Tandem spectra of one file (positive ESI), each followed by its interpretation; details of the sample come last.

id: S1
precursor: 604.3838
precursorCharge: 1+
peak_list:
  87.0442: 43  # C4H7O2+
  89.0599: 3
  121.0648: 16  # C8H9O+
  163.0755: 12  # C10H11O2+
  177.1275: 100  # C12H17O+
  178.1310: 10
  207.1017: 62  # C12H15O3+
  208.1051: 6
  217.1229: 4
  219.1381: 8  # C14H19O2+
  263.1640: 63  # C16H23O3+
  264.1671: 10
ID: Likely Cc1cc(CCC(=O)OCCOCCOCCOC(=O)CCc2cc(C)c(O)c(C(C)(C)C)c2)cc(C(C)(C)C)c1O (C34H50O8, [M+NH4]+). Class: Benzene and substituted derivatives. Confidence 0.85. RT = 342 s.
Structure candidates for C34H50O8 [M+NH4]+, most likely first: Cc1cc(CCC(=O)OCCOCCOCCOC(=O)CCc2cc(C)c(O)c(C(C)(C)C)c2)cc(C(C)(C)C)c1O 85%; none of these 15%

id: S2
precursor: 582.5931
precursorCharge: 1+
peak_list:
  281.2946: 41  # C18H37N2+
  282.2780: 100  # C18H36NO+
  283.2820: 19
  299.3049: 30  # C18H39N2O+
  300.3082: 5
  537.5352: 20  # C34H69N2O2+
  538.5389: 9
ID: [M+NH4]+ of C36H72N2O2; probably N-[2-(hexadecanoylamino)ethyl]octadecanamide, CCCCCCCCCCCCCCCCCC(=O)NCCNC(=O)CCCCCCCCCCCCCCC or a near isomer. Confidence 0.72. RT = 365 s.
Structure candidates for C36H72N2O2 [M+NH4]+, most likely first: N-[2-(hexadecanoylamino)ethyl]octadecanamide, CCCCCCCCCCCCCCCCCC(=O)NCCNC(=O)CCCCCCCCCCCCCCC 72%; none of these 28%

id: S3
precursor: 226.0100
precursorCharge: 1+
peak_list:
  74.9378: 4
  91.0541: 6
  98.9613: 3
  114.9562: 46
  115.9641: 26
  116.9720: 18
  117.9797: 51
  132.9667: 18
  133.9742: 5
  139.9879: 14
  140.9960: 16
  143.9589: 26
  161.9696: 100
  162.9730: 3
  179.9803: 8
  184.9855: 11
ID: Likely inorganic or metal-containing ion. Confidence 0.80. RT = 366 s

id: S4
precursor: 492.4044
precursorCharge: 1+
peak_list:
  52.0124: 4
  57.0705: 10  # C4H9+
  60.9184: 5
  69.0701: 27  # C5H9+
  71.0857: 8  # C5H11+
  81.0700: 8  # C6H9+
  83.0858: 14  # C6H11+
  89.0597: 24
  95.0859: 9  # C7H11+
  97.1011: 10  # C7H13+
  111.1176: 6  # C8H15+
  167.0704: 100  # C9H11O3+
  168.0736: 7
  207.1018: 23  # C12H15O3+
  307.1112: 7
  335.1699: 7
  363.1710: 7
  429.3357: 65  # C28H45O3+
  430.3396: 24
  441.3729: 6
ID: C30H54NO4+; most likely C30H50O4 as [M+NH4]+. No structure assigned. Class: Prenol lipids. Confidence 0.85. RT = 363 s

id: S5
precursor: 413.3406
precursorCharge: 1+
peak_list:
  57.0703: 9  # C4H9+
  69.0702: 20  # C5H9+
  71.0859: 7  # C5H11+
  81.0700: 11  # C6H9+
  83.0857: 17  # C6H11+
  95.0856: 22  # C7H11+
  97.1012: 11  # C7H13+
  103.0392: 16
  107.0852: 4  # C8H11+
  109.1010: 20  # C8H13+
  119.0853: 9  # C9H11+
  121.1011: 8
  123.1168: 12  # C9H15+
  135.1170: 4
  145.1009: 4
  149.0961: 11  # C10H13O+
  150.0677: 5
  151.0754: 100  # C9H11O2+
  152.0786: 7
  155.1432: 15  # C10H19O+
  165.0909: 13  # C10H13O2+
  177.0921: 14  # C11H13O2+
  185.1538: 14  # C11H21O2+
  189.0916: 9  # C12H13O2+
  191.1067: 26  # C12H15O2+
  205.1222: 18  # C13H17O2+
  395.3306: 11  # C28H43O+
  413.3410: 34  # C28H45O2+ precursor
ID: Ion formula probably C28H45O2+. Class: Prenol lipids. Confidence 0.83. RT = 349 s

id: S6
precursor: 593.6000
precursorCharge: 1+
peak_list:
  73.0291: 6  # C3H5O2+
  89.0597: 11
  133.0854: 3
  180.1021: 10
  198.0529: 3
  301.1506: 4
  303.1695: 3
  309.3260: 34  # C20H41N2+
  310.3088: 100  # C20H40NO+
  311.3135: 19
  327.3362: 23  # C20H43N2O+
  352.3263: 3
  433.3804: 2
  439.7640: 2
  459.2787: 2
  469.3271: 8
ID: [M+H]+ of C38H76N2O2; probably CCCCCCCCCCCCCCCCCC(=O)NCCNC(=O)CCCCCCCCCCCCCCCCC or a near isomer. Class: Fatty Acyls. Confidence 0.73. RT = 357 s.
Structure candidates for C38H76N2O2 [M+H]+, most likely first: CCCCCCCCCCCCCCCCCC(=O)NCCNC(=O)CCCCCCCCCCCCCCCCC 73%; none of these 27%

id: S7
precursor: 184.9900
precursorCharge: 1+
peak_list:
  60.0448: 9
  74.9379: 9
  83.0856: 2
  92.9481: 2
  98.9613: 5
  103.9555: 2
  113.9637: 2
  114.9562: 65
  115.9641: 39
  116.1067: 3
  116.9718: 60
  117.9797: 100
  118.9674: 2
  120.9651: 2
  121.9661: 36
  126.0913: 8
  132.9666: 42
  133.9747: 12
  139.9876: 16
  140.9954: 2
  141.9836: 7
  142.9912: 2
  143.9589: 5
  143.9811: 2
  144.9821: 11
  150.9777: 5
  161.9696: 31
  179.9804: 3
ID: Likely inorganic or metal-containing ion. Confidence 0.80. RT = 363 s

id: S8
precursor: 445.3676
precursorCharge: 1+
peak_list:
  57.0704: 15  # C4H9+
  69.0703: 15  # C5H9+
  71.0858: 9  # C5H11+
  81.0702: 9  # C6H9+
  83.0856: 8  # C6H11+
  89.0597: 51
  95.0854: 15  # C7H11+
  101.0597: 25  # C5H9O2+
  107.0854: 9  # C8H11+
  109.1010: 9  # C8H13+
  119.0855: 37  # C9H11+
  121.1010: 15
  133.0859: 15
  135.0805: 17  # C9H11O+
  149.0957: 11  # C10H13O+
  151.0964: 26
  163.1121: 8  # C11H15O+
  165.0911: 29  # C10H13O2+
  205.1228: 14  # C13H17O2+
  319.2632: 100  # C21H35O2+
  320.2668: 26
  345.3153: 31  # C24H41O+
  346.3185: 19
  347.3164: 8
  409.3464: 9  # C29H45O+
  427.3575: 38  # C29H47O2+
  428.3611: 27
  445.3666: 45  # C29H49O3+ precursor
ID: C29H49O3+; most likely C29H48O3 as [M+H]+. No structure assigned. Confidence 0.74. RT = 366 s

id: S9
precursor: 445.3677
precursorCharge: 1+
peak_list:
  57.0704: 12  # C4H9+
  69.0702: 23  # C5H9+
  81.0700: 18  # C6H9+
  83.0857: 15  # C6H11+
  89.0598: 23
  95.0855: 27  # C7H11+
  97.1011: 13  # C7H13+
  107.0854: 13  # C8H11+
  109.1012: 19  # C8H13+
  119.0857: 21  # C9H11+
  121.1011: 16
  133.0858: 20
  133.1013: 11  # C10H13+
  135.0806: 11  # C9H11O+
  149.0968: 16  # C10H13O+
  151.0753: 12  # C9H11O2+
  163.1119: 12  # C11H15O+
  165.0912: 67  # C10H13O2+
  179.1064: 16  # C11H15O2+
  191.1069: 10  # C12H15O2+
  205.1228: 29  # C13H17O2+
  289.2523: 11  # C20H33O+
  365.3200: 13  # C27H41+
  383.3311: 100  # C27H43O+
  401.3423: 32  # C27H45O2+
  427.3591: 30  # C29H47O2+
  428.3636: 33  # C29H48O2+•
  445.3681: 10  # C29H49O3+ precursor
ID: C29H49O3+; most likely C29H48O3 as [M+H]+. No structure assigned. Confidence 0.70. RT = 349 s.
Structure candidates for C29H48O3 [M+H]+, most likely first: CC(C)CCCC(C)C1CCC2C3CC4(OCCO4)C4CC(=O)CCC4(C)C3CCC12C 6%; CC(C)CCCC(C)C1CCC2C3CCC4CC5(CC(=O)C4(C)C3CCC12C)OCCO5 5%; CC(C)CCCC(C)C1CCC2C3C(=O)C=C4CC(OCCO)CCC4(C)C3CCC12C 4%; none of these 85%

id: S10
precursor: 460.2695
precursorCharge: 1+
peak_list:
  69.0339: 4
  73.0287: 3
  89.0597: 3
  107.0858: 5  # C8H11+
  119.0856: 100  # C9H11+
  120.0887: 8
  129.0545: 3
  135.0805: 25  # C9H11O+
  136.0836: 2
  147.0650: 2
  165.0911: 11  # C10H13O2+
  281.1359: 2
  415.2087: 3
ID: Ion formula probably C26H38NO6+. This scan alone may not settle the call. Confidence 0.76. RT = 366 s

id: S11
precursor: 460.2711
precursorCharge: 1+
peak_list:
  57.0703: 4  # C4H9+
  69.0702: 10  # C5H9+
  73.0287: 4  # C3H5O2+
  81.0700: 14  # C6H9+
  83.0856: 6  # C6H11+
  89.0596: 5
  93.0700: 6  # C7H9+
  95.0855: 19  # C7H11+
  107.0855: 12  # C8H11+
  109.1012: 16  # C8H13+
  111.0804: 5  # C7H11O+
  119.0855: 100  # C9H11+
  120.0889: 8
  121.1010: 8
  123.1169: 8  # C9H15+
  133.1012: 4  # C10H13+
  135.0803: 25  # C9H11O+
  135.1167: 9  # C10H15+
  147.1167: 6  # C11H15+
  149.1325: 6  # C11H17+
  161.1320: 4  # C12H17+
  165.0911: 8  # C10H13O2+
  167.0703: 7
  171.1170: 4
  379.3373: 6
  397.3470: 24
  398.3500: 7
  447.3440: 4
ID: Ion formula probably C27H34N5O2+. This scan alone may not settle the call. Confidence 0.78. RT = 355 s

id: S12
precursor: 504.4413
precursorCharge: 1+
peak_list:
  69.0702: 56  # C5H9+
  71.0495: 15  # C4H7O+
  73.0286: 16  # C3H5O2+
  81.0701: 79  # C6H9+
  83.0856: 17  # C6H11+
  89.0599: 16
  93.0700: 43  # C7H9+
  95.0855: 73  # C7H11+
  105.0698: 25  # C8H9+
  107.0856: 72  # C8H11+
  109.1012: 96  # C8H13+
  119.0856: 38  # C9H11+
  121.1012: 61
  123.1168: 100  # C9H15+
  127.1116: 15  # C8H15O+
  133.1011: 41  # C10H13+
  135.1168: 46  # C10H15+
  145.1013: 22  # C11H13+
  147.1168: 44  # C11H15+
  149.1326: 33  # C11H17+
  153.1275: 15  # C10H17O+
  159.1167: 28  # C12H15+
  161.1325: 29  # C12H17+
  173.1324: 20  # C13H17+
  175.1481: 18  # C13H19+
  187.1479: 15  # C14H19+
  189.1642: 15  # C14H21+
  201.1640: 23  # C15H21+
ID: C32H58NO3+; most likely C32H54O3 as [M+NH4]+. No structure assigned. Confidence 0.81. RT = 342 s

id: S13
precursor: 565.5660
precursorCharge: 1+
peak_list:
  89.0597: 10
  133.0858: 3
  281.2949: 34  # C18H37N2+
  282.2780: 96  # C18H36NO+
  283.2817: 20
  299.3046: 25  # C18H39N2O+
  300.3082: 5
  309.3257: 31  # C20H41N2+
  310.3088: 100  # C20H40NO+
  311.3176: 15
  327.3361: 28  # C20H43N2O+
  328.3400: 2
  565.5640: 11  # C36H73N2O2+ precursor
ID: [M+H]+ of C36H72N2O2; probably N-[2-(hexadecanoylamino)ethyl]octadecanamide, CCCCCCCCCCCCCCCCCC(=O)NCCNC(=O)CCCCCCCCCCCCCCC or a near isomer. Class: Fatty Acyls. Confidence 0.73. RT = 356 s.
Structure candidates for C36H72N2O2 [M+H]+, most likely first: N-[2-(hexadecanoylamino)ethyl]octadecanamide, CCCCCCCCCCCCCCCCCC(=O)NCCNC(=O)CCCCCCCCCCCCCCC 73%; none of these 27%

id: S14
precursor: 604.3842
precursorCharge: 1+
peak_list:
  87.0441: 41  # C4H7O2+
  121.0648: 16  # C8H9O+
  161.0595: 2
  163.0753: 13  # C10H11O2+
  177.1274: 100  # C12H17O+
  178.1308: 11
  207.1016: 63  # C12H15O3+
  208.1048: 6
  217.1227: 4  # C14H17O2+
  218.1261: 2
  219.1385: 8  # C14H19O2+
  263.1639: 70  # C16H23O3+
  264.1672: 12
  475.2318: 2
ID: Likely Cc1cc(CCC(=O)OCCOCCOCCOC(=O)CCc2cc(C)c(O)c(C(C)(C)C)c2)cc(C(C)(C)C)c1O (C34H50O8, [M+NH4]+). Class: Benzene and substituted derivatives. Confidence 0.85. RT = 353 s.
Structure candidates for C34H50O8 [M+NH4]+, most likely first: Cc1cc(CCC(=O)OCCOCCOCCOC(=O)CCc2cc(C)c(O)c(C(C)(C)C)c2)cc(C(C)(C)C)c1O 85%; none of these 15%

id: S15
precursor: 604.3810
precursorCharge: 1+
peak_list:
  87.0442: 39  # C4H7O2+
  89.0597: 3
  121.0649: 15  # C8H9O+
  163.0753: 12  # C10H11O2+
  177.1274: 100  # C12H17O+
  178.1306: 11
  207.1017: 60  # C12H15O3+
  208.1050: 8
  217.1225: 4
  218.1259: 3
  219.1389: 8  # C14H19O2+
  263.1639: 64  # C16H23O3+
  264.1673: 9
ID: Likely Cc1cc(CCC(=O)OCCOCCOCCOC(=O)CCc2cc(C)c(O)c(C(C)(C)C)c2)cc(C(C)(C)C)c1O (C34H50O8, [M+NH4]+). Class: Benzene and substituted derivatives. Confidence 0.85. RT = 364 s.
Structure candidates for C34H50O8 [M+NH4]+, most likely first: Cc1cc(CCC(=O)OCCOCCOCCOC(=O)CCc2cc(C)c(O)c(C(C)(C)C)c2)cc(C(C)(C)C)c1O 85%; none of these 15%

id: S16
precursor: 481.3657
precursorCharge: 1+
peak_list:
  57.0704: 4  # C4H9+
  69.0702: 4  # C5H9+
  71.0859: 5  # C5H11+
  73.0288: 6  # C3H5O2+
  81.0701: 5  # C6H9+
  83.0856: 2  # C6H11+
  87.0443: 3  # C4H7O2+
  89.0598: 15
  95.0856: 4  # C7H11+
  107.0855: 2  # C8H11+
  109.1014: 4  # C8H13+
  121.1012: 2
  123.1166: 2  # C9H15+
  133.0858: 6
  133.1010: 2  # C10H13+
  135.1167: 3  # C10H15+
  149.0962: 2  # C10H13O+
  149.1327: 2  # C11H17+
  165.0910: 5  # C10H13O2+
  177.1127: 2
  191.1048: 8  # C10H16NaO2+
  283.1742: 4
  313.2483: 3  # C20H34NaO+
  329.2448: 13  # C20H34NaO2+
  330.2481: 2
  399.3618: 3
  447.3484: 2
  481.3659: 100  # C30H50NaO3+ precursor
ID: C30H50NaO3+; most likely C30H50O3 as [M+Na]+. No structure assigned. Confidence 0.76. RT = 340 s

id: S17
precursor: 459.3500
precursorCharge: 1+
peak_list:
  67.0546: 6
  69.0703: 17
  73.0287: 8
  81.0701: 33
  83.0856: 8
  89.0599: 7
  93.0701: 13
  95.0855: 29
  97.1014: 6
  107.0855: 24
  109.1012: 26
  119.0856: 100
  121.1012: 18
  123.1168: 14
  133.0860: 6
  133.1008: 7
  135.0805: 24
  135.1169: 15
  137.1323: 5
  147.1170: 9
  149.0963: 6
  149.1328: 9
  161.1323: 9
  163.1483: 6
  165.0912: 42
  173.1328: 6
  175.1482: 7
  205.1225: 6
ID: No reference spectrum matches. Ranked ion formulas (unconfirmed): C26H51O4S+ 0.56. The first would be C26H50O4S as [M+H]+. Assuming C26H51O4S+: peaks explained: 205.1225 C13H17O2+, 175.1482 C13H19+, 173.1328 C13H17+, 165.0912 C10H13O2+, 163.1483 C12H19+, 161.1323 C12H17+, 149.1328 C11H17+, 149.0963 C10H13O+, 147.1170 C11H15+, 137.1323 C10H17+, 135.1169 C10H15+, 135.0805 C9H11O+, 133.1008 C10H13+, 123.1168 C9H15+, 119.0856 C9H11+, 109.1012 C8H13+, 107.0855 C8H11+, 97.1014 C7H13+, 95.0855 C7H11+, 93.0701 C7H9+, 83.0856 C6H11+, 81.0701 C6H9+, 73.0287 C3H5O2+, 69.0703 C5H9+, 67.0546 C5H7+. RT = 348 s

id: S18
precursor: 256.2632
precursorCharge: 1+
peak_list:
  55.0548: 8  # C4H7+
  57.0704: 5  # C4H9+
  67.0546: 2  # C5H7+
  69.0701: 7  # C5H9+
  70.0655: 8  # C4H8N+
  71.0858: 2  # C5H11+
  81.0702: 3  # C6H9+
  83.0857: 11  # C6H11+
  84.0810: 13  # C5H10N+
  85.1014: 2  # C6H13+
  89.0598: 15
  95.0856: 5  # C7H11+
  97.1013: 6  # C7H13+
  107.0855: 2  # C8H11+
  109.1012: 3  # C8H13+
  119.0855: 2
  133.0856: 10
  133.1010: 2
  135.1175: 2  # C10H15+
  149.1328: 2
  159.1171: 2
  161.1324: 2
  173.1326: 2
  201.1635: 2
  238.2529: 2  # C16H32N+
  239.1488: 13
  240.1534: 2
  256.2632: 100  # C16H34NO+ precursor
ID: Ion formula probably C16H34NO+. Confidence 0.79. RT = 349 s

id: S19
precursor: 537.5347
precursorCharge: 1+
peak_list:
  281.2945: 31  # C18H37N2+
  282.2780: 100  # C18H36NO+
  283.2819: 19
  299.0603: 3
  299.3049: 22  # C18H39N2O+
  300.3087: 3
  537.5353: 5  # C34H69N2O2+ precursor
ID: Tentatively N-[2-(hexadecanoylamino)ethyl]hexadecanamide, CCCCCCCCCCCCCCCC(=O)NCCNC(=O)CCCCCCCCCCCCCCC or a related isomer (C34H68N2O2, [M+H]+). Class: Fatty Acyls. Confidence 0.68. RT = 357 s.
Structure candidates for C34H68N2O2 [M+H]+, most likely first: N-[2-(hexadecanoylamino)ethyl]hexadecanamide, CCCCCCCCCCCCCCCC(=O)NCCNC(=O)CCCCCCCCCCCCCCC 68%; none of these 32%

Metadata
Sample origin: Rattus norvegicus
Acquired on: Q Exactive
Study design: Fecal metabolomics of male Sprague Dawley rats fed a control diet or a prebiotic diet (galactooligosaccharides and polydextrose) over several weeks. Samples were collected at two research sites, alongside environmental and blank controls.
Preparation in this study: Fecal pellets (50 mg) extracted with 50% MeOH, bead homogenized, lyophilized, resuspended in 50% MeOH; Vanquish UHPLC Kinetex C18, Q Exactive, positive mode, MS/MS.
Run details: material: feces
Dataset: ONR RatStudy
